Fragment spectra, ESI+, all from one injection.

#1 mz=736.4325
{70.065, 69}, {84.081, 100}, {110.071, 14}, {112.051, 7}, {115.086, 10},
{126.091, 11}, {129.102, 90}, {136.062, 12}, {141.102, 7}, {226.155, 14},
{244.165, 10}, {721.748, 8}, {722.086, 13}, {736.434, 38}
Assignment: Fragments with one fitting formula: 136.062 C5H6N5+, 129.102 C6H13N2O+, 126.091 C7H12NO+, 115.086 C5H11N2O+, 112.051 C4H6N3O+, 110.071 C5H8N3+, 84.081 C5H10N+, 70.065 C4H8N+. Often a marker: 84.081 (lysine or pipecolate immonium), 70.065 (proline immonium); isomers are possible. No confident formula. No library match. Retention time: 173 s.

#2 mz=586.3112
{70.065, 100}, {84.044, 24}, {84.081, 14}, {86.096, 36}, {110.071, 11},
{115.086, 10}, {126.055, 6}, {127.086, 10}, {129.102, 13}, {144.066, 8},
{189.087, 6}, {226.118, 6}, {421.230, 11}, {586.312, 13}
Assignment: Fragments with one fitting formula: 144.066 C6H10NO3+, 129.102 C6H13N2O+, 127.086 C6H11N2O+, 126.055 C6H8NO2+, 115.086 C5H11N2O+, 110.071 C5H8N3+, 86.096 C5H12N+, 84.081 C5H10N+, 84.044 C4H6NO+, 70.065 C4H8N+. Often a marker: 86.096 (leucine or isoleucine immonium), 84.044 (glutamate or glutamine fragment), 70.065 (proline immonium); isomers are possible. No confident formula. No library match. Retention time: 185 s.

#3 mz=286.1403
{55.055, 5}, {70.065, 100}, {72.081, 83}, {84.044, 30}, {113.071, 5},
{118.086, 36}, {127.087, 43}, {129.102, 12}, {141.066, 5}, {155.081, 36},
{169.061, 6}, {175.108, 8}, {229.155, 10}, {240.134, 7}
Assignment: Likely formula C12H19N3O5 ([M+H]+, ion C12H20N3O5+). Retention time: 193 s.
Possible structures (probability): CC(C)C(NC(=O)CNC(=O)C1CCC(=O)N1)C(=O)O as [M+H]+ (in silico) (0.19); Glu-Gly-Val, CC(C)C(NC(=O)CNC(=O)C(N)CCC(=O)O)C(=O)O as [M+H-H2O]+ (0.05); other (0.76)
Peak assignments: m/z 55.055 C4H7+; m/z 70.065 C4H8N+; m/z 72.081 C4H10N+; m/z 84.044 C4H6NO+; m/z 113.071 C5H9N2O+; m/z 118.086 C5H12NO2+; m/z 127.087 C6H11N2O+; m/z 129.102 C6H13N2O+; m/z 141.066 C6H9N2O2+; m/z 155.081 C7H11N2O2+; m/z 169.061 C7H9N2O3+; m/z 175.108 C7H15N2O3+; m/z 240.134 C11H18N3O3+

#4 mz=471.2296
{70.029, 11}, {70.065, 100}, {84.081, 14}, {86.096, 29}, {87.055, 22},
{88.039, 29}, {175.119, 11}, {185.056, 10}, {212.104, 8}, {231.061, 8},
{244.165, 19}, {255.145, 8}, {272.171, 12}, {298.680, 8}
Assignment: Fragments with one fitting formula: 88.039 C3H6NO2+, 87.055 C3H7N2O+, 86.096 C5H12N+, 84.081 C5H10N+, 70.065 C4H8N+, 70.029 C3H4NO+. Often a marker: 86.096 (leucine or isoleucine immonium), 70.065 (proline immonium); isomers are possible. Tentative formulas, best first: C17H35N4O11+ (85% of fragment height). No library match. Retention time: 200 s.

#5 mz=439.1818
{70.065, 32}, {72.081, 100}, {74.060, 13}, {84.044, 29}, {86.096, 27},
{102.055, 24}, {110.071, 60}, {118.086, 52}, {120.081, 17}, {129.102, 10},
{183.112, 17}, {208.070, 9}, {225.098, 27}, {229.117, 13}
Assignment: Fragments with one fitting formula: 129.102 C6H13N2O+, 120.081 C8H10N+, 118.086 C5H12NO2+, 110.071 C5H8N3+, 102.055 C4H8NO2+, 86.096 C5H12N+, 84.044 C4H6NO+, 74.060 C3H8NO+, 72.081 C4H10N+, 70.065 C4H8N+. Often a marker: 120.081 (phenylalanine immonium), 110.071 (histidine immonium), 86.096 (leucine or isoleucine immonium); isomers are possible. No confident formula. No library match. Retention time: 202 s.

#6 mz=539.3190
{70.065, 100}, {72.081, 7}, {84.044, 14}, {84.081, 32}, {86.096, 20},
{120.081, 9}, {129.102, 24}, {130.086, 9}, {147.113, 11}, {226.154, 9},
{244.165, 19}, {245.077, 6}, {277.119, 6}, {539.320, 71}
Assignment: Fragments with one fitting formula: 147.113 C6H15N2O2+, 120.081 C8H10N+, 86.096 C5H12N+, 84.081 C5H10N+, 84.044 C4H6NO+, 72.081 C4H10N+, 70.065 C4H8N+. Often a marker: 86.096 (leucine or isoleucine immonium), 84.081 (lysine or pipecolate immonium), 70.065 (proline immonium); isomers are possible. Tentative formulas, best first: C25H43N6O7+ (96% of fragment height). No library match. Retention time: 210 s.

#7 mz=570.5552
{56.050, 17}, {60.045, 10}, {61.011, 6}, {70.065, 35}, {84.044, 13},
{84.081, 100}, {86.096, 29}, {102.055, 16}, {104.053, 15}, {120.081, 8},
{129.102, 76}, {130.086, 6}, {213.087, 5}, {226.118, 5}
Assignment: Fragments with one fitting formula: 130.086 C6H12NO2+, 129.102 C6H13N2O+, 120.081 C8H10N+, 102.055 C4H8NO2+, 86.096 C5H12N+, 84.081 C5H10N+, 84.044 C4H6NO+, 70.065 C4H8N+, 60.045 C2H6NO+, 56.050 C3H6N+. Often a marker: 86.096 (leucine or isoleucine immonium), 84.081 (lysine or pipecolate immonium), 70.065 (proline immonium); isomers are possible. No confident formula. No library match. Retention time: 213 s.

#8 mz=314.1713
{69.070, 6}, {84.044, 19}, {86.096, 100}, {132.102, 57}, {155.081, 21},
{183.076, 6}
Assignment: Likely formula C14H23N3O5 ([M+H]+, ion C14H24N3O5+). Retention time: 227 s.
Possible structures for C14H23N3O5 [M+H]+ (probability): CCC(C)C(NC(=O)C(C)NC(=O)C1CCC(=O)N1)C(=O)O (in silico) (0.08); CC(C)CC(NC(=O)C(C)NC(=O)C1CCC(=O)N1)C(=O)O (in silico) (0.03); other (0.89)
Peak assignments: m/z 69.070 C5H9+; m/z 84.044 C4H6NO+; m/z 86.096 C5H12N+; m/z 132.102 C6H14NO2+; m/z 155.081 C7H11N2O2+; m/z 183.076 C8H11N2O3+

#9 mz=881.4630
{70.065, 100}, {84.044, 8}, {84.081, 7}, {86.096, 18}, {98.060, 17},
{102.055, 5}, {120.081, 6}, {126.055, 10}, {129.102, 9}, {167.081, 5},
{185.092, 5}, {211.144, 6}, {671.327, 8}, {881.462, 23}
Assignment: Tentative composition C40H65N8O14+. Another ion of the same compound would help confirm this. Retention time: 241 s.
Peak assignments: m/z 70.065 C4H8N+; m/z 84.044 C4H6NO+; m/z 84.081 C5H10N+; m/z 86.096 C5H12N+; m/z 98.060 C5H8NO+; m/z 102.055 C4H8NO2+; m/z 120.081 C8H10N+; m/z 126.055 C6H8NO2+; m/z 129.102 C6H13N2O+; m/z 167.081 C8H11N2O2+; m/z 185.092 C8H13N2O3+; m/z 211.144 C11H19N2O2+; m/z 881.462 C40H65N8O14+ (precursor)

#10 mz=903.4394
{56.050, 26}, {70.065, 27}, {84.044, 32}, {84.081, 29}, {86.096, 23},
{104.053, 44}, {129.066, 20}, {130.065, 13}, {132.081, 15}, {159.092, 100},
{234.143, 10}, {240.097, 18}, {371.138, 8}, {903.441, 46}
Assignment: Fragments with one fitting formula: 159.092 C10H11N2+, 132.081 C9H10N+, 130.065 C9H8N+, 129.066 C5H9N2O2+, 86.096 C5H12N+, 84.081 C5H10N+, 84.044 C4H6NO+, 70.065 C4H8N+, 56.050 C3H6N+. Often a marker: 159.092 (tryptophan immonium), 86.096 (leucine or isoleucine immonium), 84.081 (lysine or pipecolate immonium); isomers are possible. No confident formula. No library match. Retention time: 248 s.

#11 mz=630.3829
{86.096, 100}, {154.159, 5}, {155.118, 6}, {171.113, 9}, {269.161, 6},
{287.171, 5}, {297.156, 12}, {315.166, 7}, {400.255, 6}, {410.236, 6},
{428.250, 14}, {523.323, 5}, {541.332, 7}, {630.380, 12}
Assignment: Likely formula C28H51N7O9 ([M+H]+, ion C28H52N7O9+). This scan alone may not settle the call. Retention time: 250 s.
Peak assignments: m/z 86.096 C5H12N+; m/z 154.159 C10H20N+; m/z 155.118 C8H15N2O+; m/z 171.113 C8H15N2O2+; m/z 269.161 C12H21N4O3+; m/z 287.171 C12H23N4O4+; m/z 410.236 C14H32N7O7+; m/z 428.250 C19H34N5O6+; m/z 523.323 C25H43N6O6+; m/z 630.380 C28H52N7O9+ (precursor)

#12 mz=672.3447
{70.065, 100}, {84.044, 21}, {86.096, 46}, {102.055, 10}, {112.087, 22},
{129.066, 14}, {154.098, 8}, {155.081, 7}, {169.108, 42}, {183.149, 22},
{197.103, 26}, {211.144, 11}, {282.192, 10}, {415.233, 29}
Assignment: Fragments with one fitting formula: 169.108 C7H13N4O+, 154.098 C7H12N3O+, 129.066 C5H9N2O2+, 112.087 C5H10N3+, 102.055 C4H8NO2+, 86.096 C5H12N+, 84.044 C4H6NO+, 70.065 C4H8N+. Often a marker: 86.096 (leucine or isoleucine immonium), 84.044 (glutamate or glutamine fragment), 70.065 (proline immonium); isomers are possible. No confident formula. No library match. Retention time: 258 s.

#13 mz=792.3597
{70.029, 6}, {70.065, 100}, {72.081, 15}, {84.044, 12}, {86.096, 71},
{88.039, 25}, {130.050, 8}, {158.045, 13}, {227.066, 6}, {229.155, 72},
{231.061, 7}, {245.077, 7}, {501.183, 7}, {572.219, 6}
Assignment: Fragments with one fitting formula: 158.045 C6H8NO4+, 130.050 C5H8NO3+, 88.039 C3H6NO2+, 86.096 C5H12N+, 84.044 C4H6NO+, 72.081 C4H10N+, 70.065 C4H8N+, 70.029 C3H4NO+. Often a marker: 86.096 (leucine or isoleucine immonium), 70.065 (proline immonium); isomers are possible. No confident formula. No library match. Retention time: 268 s.

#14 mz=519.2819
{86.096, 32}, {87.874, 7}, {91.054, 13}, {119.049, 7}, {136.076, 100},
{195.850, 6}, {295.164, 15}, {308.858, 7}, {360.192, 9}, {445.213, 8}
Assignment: Tentative composition C26H39N4O7+. Retention time: 293 s.
Peak assignments: m/z 86.096 C5H12N+; m/z 91.054 C7H7+; m/z 119.049 C8H7O+; m/z 136.076 C8H10NO+; m/z 295.164 C15H23N2O4+; m/z 360.192 C19H26N3O4+

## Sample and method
Organism: Homo sapiens
Acquired on: Q Exactive
Run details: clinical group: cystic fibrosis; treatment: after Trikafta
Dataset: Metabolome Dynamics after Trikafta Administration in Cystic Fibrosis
